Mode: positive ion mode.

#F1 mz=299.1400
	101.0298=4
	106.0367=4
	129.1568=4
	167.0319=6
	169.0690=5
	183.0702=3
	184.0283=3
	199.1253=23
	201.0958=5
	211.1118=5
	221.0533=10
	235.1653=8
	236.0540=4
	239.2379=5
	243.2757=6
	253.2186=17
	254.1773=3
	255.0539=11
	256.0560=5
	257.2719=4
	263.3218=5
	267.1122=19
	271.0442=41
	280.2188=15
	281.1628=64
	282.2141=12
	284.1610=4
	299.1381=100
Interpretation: Tentative composition C17H19N2O3+. A better scan would help confirm this. Much of the strong signal is not assigned to this ion. Elutes at 144 s.

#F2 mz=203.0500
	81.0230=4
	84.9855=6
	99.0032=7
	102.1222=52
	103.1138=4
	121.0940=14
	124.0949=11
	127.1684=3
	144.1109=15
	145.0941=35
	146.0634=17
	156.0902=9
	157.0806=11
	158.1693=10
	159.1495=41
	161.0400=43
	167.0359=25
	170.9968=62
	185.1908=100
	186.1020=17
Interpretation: Precursor loses C2H2O to 161.0400. Formula: undetermined. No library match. Elutes at 154 s.

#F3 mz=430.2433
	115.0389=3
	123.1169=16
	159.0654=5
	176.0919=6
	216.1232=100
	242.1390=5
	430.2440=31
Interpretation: [M+H]+ of C21H35NO8, probably COC(=O)CCC(=O)OCCN1C(C)(C)CC(OC(=O)CCC(=O)OC)CC1(C)C. Likely class: Carboxylic acids and derivatives. Confidence 0.76. Elutes at 239 s.
Annotated peaks: 430.2440 C21H36NO8+ precursor; 242.1390 C12H20NO4+ (loss of C9H16O4); 216.1232 C10H18NO4+; 176.0919 C7H14NO4+; 159.0654 C7H11O4+ (piece *CCOC(=O)CCC(=O)OC); 123.1169 C9H15+
Candidates for C21H35NO8 [M+H]+, with the chance of each: COC(=O)CCC(=O)OCCN1C(C)(C)CC(OC(=O)CCC(=O)OC)CC1(C)C: 76%; something else: 24%

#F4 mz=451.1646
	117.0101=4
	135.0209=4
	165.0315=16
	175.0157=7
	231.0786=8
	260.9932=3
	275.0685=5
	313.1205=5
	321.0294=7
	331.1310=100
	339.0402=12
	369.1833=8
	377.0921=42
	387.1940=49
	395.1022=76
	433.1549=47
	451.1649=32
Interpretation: Precursor loses H2O to 433.1549, C4H8 to 395.1022. Formula candidates: C19H33O8P2+ (100% of fragment height). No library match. Elutes at 302 s.

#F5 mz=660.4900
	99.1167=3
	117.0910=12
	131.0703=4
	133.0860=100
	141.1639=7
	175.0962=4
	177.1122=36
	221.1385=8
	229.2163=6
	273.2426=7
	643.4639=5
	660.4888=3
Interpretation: [M+NH4]+ of C32H66O12; a weak lead is CCCCCCCCCCOCCOCCOCCOCCOCCOCCOCCOCCOCCOCCOCCO or something close to it. Likely class: Organooxygen compounds. Confidence 0.66. Elutes at 315 s.
Annotated peaks: 660.4888 C32H70NO12+ precursor; 643.4639 C32H67O12+ (loss of NH3); 273.2426 C16H33O3+; 229.2163 C14H29O2+; 221.1385 C10H21O5+; 177.1122 C8H17O4+; 141.1639 C10H21+; 133.0860 C6H13O3+; 131.0703 C6H11O3+; 117.0910 C6H13O2+
Candidates for C32H66O12 [M+NH4]+, with the chance of each: CCCCCCCCCCOCCOCCOCCOCCOCCOCCOCCOCCOCCOCCOCCO: 66%; CC(C)CCCCCCCOCCOCCOCCOCCOCCOCCOCCOCCOCCOCCOCCO: 3%; something else: 31%

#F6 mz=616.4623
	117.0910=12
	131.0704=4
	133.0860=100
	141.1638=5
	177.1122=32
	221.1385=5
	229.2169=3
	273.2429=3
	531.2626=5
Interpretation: [M+NH4]+ of C30H62O11; a weak lead is CCCCCCCCCCOCCOCCOCCOCCOCCOCCOCCOCCOCCOCCO or something close to it. Likely class: Organooxygen compounds. Confidence 0.59. Elutes at 316 s.
Annotated peaks: 221.1385 C10H21O5+; 177.1122 C8H17O4+; 141.1638 C10H21+; 133.0860 C6H13O3+; 117.0910 C6H13O2+
Candidates for C30H62O11 [M+NH4]+, with the chance of each: CCCCCCCCCCOCCOCCOCCOCCOCCOCCOCCOCCOCCOCCO: 59%; something else: 41%

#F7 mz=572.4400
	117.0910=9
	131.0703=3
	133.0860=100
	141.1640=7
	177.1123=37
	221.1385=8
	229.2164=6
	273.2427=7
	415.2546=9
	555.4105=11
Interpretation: Fragments with one fitting formula: 141.1640 C10H21+, 133.0860 C6H13O3+, 117.0910 C6H13O2+. Often a marker: 133.0860 (polyethylene glycol unit); isomers are possible. Formula: undetermined. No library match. Elutes at 318 s.

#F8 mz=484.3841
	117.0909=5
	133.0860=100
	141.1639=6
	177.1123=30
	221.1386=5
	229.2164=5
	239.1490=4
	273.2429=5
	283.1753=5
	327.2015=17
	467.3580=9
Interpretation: [M+NH4]+ of C24H50O8; a weak lead is CCCCCCCCCCOCCOCCOCCOCCOCCOCCOCCO or something close to it. Likely class: Organooxygen compounds. Confidence 0.56. Elutes at 332 s.
Annotated peaks: 467.3580 C24H51O8+ (loss of NH3); 327.2015 C14H31O8+ (loss of C10H23N); 283.1753 C12H27O7+; 239.1490 C10H23O6+; 229.2164 C14H29O2+; 221.1386 C10H21O5+; 177.1123 C8H17O4+; 141.1639 C10H21+; 133.0860 C6H13O3+; 117.0909 C6H13O2+
Candidates for C24H50O8 [M+NH4]+, with the chance of each: CCCCCCCCCCOCCOCCOCCOCCOCCOCCOCCO: 56%; CC(C)CCCCCCCOCCOCCOCCOCCOCCOCCOCCO: 4%; something else: 40%

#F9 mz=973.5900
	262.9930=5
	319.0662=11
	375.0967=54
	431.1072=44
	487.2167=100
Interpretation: Tentative composition C58H87O8P2+. A better scan would help confirm this. Confidence 0.77. Elutes at 351 s.
Annotated peaks: 487.2167 C27H37O4P2+
Candidates for C29H43O4P [2M+H]+, with the chance of each: CC(C)(C)c1cc2c(c(C(C)(C)C)c1)OP(=O)(O)Oc1c(cc(C(C)(C)C)cc1C(C)(C)C)C2: 30%; something else: 70%

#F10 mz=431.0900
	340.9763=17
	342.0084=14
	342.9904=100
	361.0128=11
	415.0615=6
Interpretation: Formula candidates: C20H19N2O7S+ (65% of fragment height). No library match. Elutes at 616 s.

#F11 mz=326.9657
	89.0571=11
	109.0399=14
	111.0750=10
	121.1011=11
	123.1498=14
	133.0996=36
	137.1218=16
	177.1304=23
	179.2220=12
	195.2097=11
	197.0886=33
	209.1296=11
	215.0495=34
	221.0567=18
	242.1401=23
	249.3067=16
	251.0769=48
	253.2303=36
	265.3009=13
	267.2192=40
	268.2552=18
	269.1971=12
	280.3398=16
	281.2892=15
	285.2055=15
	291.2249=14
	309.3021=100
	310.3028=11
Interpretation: Fragments with one fitting formula: 121.1011 C9H13+, 109.0399 C5H5N2O+. Formula: undetermined. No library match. Elutes at 672 s.

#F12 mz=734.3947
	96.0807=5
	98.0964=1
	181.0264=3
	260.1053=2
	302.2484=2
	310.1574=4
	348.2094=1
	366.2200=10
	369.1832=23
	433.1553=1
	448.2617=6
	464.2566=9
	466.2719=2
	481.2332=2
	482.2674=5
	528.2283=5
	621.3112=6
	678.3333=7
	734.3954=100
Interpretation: Precursor loses C4H8 to 678.3333. Fragments with one fitting formula: 96.0807 C6H10N+. Formula: undetermined. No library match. Elutes at 680 s.

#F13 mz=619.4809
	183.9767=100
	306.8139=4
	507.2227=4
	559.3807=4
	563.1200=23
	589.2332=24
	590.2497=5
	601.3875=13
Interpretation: Tentative composition C33H68N2O6P+. A better scan would help confirm this. Elutes at 697 s.

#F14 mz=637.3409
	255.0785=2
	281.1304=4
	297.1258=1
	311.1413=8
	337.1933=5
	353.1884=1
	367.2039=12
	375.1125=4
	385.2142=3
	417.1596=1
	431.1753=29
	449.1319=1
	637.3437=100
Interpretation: Formula candidates: C34H55O7P2+ (93% of fragment height). Top candidate: [M+H]+ of C34H54O7P2. Assuming C34H55O7P2+: fragment formulas: 431.1753 C20H33O6P2+, 375.1125 C16H25O6P2+, 367.2039 C20H32O4P+, 353.1884 C19H30O4P+, 337.1933 C19H30O3P+, 311.1413 C16H24O4P+, 281.1304 C15H22O3P+, 255.0785 C12H16O4P+. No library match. Elutes at 928 s.

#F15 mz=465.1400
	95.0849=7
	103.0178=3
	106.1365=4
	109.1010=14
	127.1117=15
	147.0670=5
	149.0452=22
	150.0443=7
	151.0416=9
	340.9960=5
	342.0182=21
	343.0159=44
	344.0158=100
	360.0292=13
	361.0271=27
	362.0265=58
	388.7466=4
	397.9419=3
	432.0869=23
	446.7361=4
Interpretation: Fragments with one fitting formula: 127.1117 C8H15O+, 109.1010 C8H13+. Formula: undetermined. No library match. Elutes at 973 s.

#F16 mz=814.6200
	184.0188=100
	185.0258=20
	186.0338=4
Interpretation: Tentative composition C46H87NO8P+. What was isolated is the M+2 isotope of that ion. Elutes at 1309 s.

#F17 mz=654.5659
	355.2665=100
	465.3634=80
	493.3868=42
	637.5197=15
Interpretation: Ion formula C39H76NO6+; adduct and structure open. A better scan would help confirm this. Much of the strong signal is not assigned to this ion. Elutes at 1416 s.

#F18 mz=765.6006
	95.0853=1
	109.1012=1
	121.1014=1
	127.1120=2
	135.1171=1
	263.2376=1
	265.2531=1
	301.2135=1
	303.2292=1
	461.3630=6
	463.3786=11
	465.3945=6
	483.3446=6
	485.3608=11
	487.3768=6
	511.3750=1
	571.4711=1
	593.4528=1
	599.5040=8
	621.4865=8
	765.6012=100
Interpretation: Tentative composition C47H82NaO6+. Elutes at 1489 s.
Annotated peaks: 765.6012 C47H82NaO6+ precursor; 621.4865 C39H66NaO4+ (loss of C8H16O2); 599.5040 C39H67O4+ (loss of C8H15NaO2); 593.4528 C37H62NaO4+ (loss of C10H20O2); 511.3750 C31H52NaO4+; 483.3446 C29H48NaO4+; 465.3945 C29H53O4+; 463.3786 C29H51O4+; 461.3630 C29H49O4+; 303.2292 C18H32NaO2+; 301.2135 C18H30NaO2+; 265.2531 C18H33O+; 263.2376 C18H31O+; 135.1171 C10H15+; 127.1120 C8H15O+; 121.1014 C9H13+; 109.1012 C8H13+; 95.0853 C7H11+

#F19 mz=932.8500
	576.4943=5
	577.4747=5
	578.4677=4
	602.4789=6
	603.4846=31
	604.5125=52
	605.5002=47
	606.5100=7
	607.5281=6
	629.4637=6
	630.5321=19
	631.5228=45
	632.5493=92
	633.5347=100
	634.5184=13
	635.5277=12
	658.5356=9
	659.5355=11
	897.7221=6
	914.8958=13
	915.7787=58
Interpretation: Ion formula C59H112NO6+; adduct and structure open. What was isolated is the M+2 isotope of that ion. Elutes at 1714 s.

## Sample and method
Species: Homo sapiens
MS platform: LTQ Velos ETD
Clinical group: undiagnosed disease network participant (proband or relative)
Method: LC-MS/MS lipidomics positive mode
Material: blood plasma
Project: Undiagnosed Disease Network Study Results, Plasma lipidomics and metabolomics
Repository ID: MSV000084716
